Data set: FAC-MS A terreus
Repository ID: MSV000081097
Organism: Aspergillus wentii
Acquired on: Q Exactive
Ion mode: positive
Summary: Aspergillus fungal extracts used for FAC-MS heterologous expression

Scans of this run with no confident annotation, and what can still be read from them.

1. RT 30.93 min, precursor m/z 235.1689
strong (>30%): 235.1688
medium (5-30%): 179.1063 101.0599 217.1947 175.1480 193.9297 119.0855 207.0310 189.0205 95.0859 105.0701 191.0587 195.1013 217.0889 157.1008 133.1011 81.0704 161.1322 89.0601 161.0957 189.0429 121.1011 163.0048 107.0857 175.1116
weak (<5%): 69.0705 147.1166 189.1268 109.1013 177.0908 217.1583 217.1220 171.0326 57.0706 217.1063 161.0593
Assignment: Fragments with one fitting formula: 133.1011 C10H13+, 119.0855 C9H11+, 105.0701 C8H9+, 101.0599 C5H9O2+, 95.0859 C7H11+.

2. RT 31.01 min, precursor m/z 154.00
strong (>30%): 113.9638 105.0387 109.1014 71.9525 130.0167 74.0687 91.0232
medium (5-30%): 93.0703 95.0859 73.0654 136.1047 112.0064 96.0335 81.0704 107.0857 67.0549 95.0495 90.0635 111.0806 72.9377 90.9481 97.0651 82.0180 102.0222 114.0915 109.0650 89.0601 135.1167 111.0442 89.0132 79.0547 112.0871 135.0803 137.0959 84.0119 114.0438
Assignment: No annotation.

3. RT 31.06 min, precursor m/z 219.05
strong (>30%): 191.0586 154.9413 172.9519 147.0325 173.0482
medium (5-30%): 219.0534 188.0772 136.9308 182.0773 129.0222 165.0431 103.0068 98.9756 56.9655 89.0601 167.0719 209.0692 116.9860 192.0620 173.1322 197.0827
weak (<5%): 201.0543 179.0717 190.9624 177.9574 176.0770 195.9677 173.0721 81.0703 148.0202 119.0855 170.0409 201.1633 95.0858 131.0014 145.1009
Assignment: Fragments with one fitting formula: 89.0601 C4H9O2+.

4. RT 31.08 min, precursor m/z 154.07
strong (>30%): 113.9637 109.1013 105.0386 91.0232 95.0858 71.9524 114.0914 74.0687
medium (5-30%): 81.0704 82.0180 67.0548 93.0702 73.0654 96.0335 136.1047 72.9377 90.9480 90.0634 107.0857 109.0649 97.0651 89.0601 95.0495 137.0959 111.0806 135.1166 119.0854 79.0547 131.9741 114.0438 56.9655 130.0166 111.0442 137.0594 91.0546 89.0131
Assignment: Fragments with one fitting formula: 107.0857 C8H11+, 95.0858 C7H11+, 93.0702 C7H9+, 91.0546 C7H7+, 89.0601 C4H9O2+.

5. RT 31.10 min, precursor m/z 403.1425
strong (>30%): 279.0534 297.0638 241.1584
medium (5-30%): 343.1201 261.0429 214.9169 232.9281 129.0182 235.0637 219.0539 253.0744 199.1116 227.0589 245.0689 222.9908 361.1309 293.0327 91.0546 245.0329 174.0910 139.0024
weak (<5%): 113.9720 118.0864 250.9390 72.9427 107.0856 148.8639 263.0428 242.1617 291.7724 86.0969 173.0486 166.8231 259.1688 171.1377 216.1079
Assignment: Fragments with one fitting formula: 129.0182 C5H5O4+, 91.0546 C7H7+.

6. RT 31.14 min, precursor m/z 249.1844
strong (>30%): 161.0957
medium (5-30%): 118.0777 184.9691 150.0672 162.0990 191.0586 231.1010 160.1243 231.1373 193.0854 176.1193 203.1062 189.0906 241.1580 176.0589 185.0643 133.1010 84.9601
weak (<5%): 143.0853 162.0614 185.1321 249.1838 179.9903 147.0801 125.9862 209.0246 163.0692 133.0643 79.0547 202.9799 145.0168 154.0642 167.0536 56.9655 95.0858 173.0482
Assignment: Fragments with one fitting formula: 161.0957 C11H13O+, 133.1010 C10H13+.

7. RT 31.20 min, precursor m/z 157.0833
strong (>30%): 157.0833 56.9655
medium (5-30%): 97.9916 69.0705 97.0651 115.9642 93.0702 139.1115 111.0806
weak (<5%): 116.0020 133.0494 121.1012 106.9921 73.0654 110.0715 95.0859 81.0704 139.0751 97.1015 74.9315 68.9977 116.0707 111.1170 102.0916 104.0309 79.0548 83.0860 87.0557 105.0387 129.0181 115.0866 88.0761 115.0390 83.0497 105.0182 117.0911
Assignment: Fragments with one fitting formula: 116.0707 C5H10NO2+, 110.0715 C5H8N3+.

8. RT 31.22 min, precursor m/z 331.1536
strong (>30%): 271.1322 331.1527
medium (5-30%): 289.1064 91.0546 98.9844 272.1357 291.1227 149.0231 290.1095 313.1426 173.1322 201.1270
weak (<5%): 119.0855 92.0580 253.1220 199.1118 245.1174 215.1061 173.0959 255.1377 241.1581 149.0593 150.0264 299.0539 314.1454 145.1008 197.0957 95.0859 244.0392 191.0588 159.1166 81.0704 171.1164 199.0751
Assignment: Fragments with one fitting formula: 173.1322 C13H17+, 91.0546 C7H7+. Often a marker: 91.0546 (benzyl or tropylium); isomers are possible.

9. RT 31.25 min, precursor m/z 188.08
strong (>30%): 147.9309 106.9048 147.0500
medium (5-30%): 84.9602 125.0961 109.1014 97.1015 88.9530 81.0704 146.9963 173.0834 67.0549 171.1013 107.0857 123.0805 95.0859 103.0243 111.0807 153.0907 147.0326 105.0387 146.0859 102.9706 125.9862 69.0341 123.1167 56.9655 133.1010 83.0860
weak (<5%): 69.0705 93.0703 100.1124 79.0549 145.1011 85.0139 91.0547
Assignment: Fragments with one fitting formula: 125.0961 C8H13O+, 123.0805 C8H11O+, 111.0807 C7H11O+, 109.1014 C8H13+, 95.0859 C7H11+.

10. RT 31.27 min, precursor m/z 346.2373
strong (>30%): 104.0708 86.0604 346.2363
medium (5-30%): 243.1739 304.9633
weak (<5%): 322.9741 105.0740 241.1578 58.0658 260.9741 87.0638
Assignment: Fragments with one fitting formula: 104.0708 C4H10NO2+, 86.0604 C4H8NO+.

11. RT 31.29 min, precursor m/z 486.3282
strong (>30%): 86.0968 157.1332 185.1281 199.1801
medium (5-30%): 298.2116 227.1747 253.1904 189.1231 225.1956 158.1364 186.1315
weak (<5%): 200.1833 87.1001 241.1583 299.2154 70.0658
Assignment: Fragments with one fitting formula: 157.1332 C8H17N2O+, 86.0968 C5H12N+. Often a marker: 86.0968 (leucine or isoleucine immonium); isomers are possible.

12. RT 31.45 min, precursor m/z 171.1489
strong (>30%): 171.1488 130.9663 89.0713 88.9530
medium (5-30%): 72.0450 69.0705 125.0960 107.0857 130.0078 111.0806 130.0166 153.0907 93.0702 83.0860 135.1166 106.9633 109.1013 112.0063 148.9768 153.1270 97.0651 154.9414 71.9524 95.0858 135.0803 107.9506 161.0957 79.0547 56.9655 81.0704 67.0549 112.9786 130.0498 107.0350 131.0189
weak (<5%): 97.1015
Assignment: Fragments with one fitting formula: 125.0960 C8H13O+, 111.0806 C7H11O+, 109.1013 C8H13+, 97.0651 C6H9O+, 89.0713 C3H9N2O+.

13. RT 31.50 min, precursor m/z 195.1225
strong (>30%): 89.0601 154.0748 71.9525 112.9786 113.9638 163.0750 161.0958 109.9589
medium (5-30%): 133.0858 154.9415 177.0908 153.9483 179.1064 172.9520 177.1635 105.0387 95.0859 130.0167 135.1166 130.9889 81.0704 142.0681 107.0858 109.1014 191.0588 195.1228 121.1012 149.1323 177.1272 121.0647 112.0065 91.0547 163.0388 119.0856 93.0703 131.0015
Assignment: Fragments with one fitting formula: 133.0858 C6H13O3+, 95.0859 C7H11+. Often a marker: 133.0858 (polyethylene glycol unit); isomers are possible.

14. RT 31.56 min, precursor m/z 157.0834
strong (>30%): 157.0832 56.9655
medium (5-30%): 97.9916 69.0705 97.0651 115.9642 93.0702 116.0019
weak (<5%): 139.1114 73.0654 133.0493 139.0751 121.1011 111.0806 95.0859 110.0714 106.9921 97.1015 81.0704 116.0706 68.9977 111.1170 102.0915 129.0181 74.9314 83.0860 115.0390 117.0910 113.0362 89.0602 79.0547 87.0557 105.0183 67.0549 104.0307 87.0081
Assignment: Fragments with one fitting formula: 116.0706 C5H10NO2+, 110.0714 C5H8N3+.

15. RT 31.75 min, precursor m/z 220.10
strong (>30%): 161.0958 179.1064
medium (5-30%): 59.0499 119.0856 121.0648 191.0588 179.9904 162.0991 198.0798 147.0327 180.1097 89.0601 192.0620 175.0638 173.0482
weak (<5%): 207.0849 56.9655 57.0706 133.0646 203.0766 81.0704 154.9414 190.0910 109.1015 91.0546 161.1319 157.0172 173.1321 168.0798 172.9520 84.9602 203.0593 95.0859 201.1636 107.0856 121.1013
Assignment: No confident match or formula.

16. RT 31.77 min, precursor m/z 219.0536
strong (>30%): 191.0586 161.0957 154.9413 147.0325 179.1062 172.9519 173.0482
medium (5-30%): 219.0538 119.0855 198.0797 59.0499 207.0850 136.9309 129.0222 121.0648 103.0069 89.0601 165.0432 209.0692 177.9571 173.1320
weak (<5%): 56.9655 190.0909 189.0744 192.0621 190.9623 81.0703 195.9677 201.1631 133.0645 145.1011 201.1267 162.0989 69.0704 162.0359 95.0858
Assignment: Fragments with one fitting formula: 89.0601 C4H9O2+.
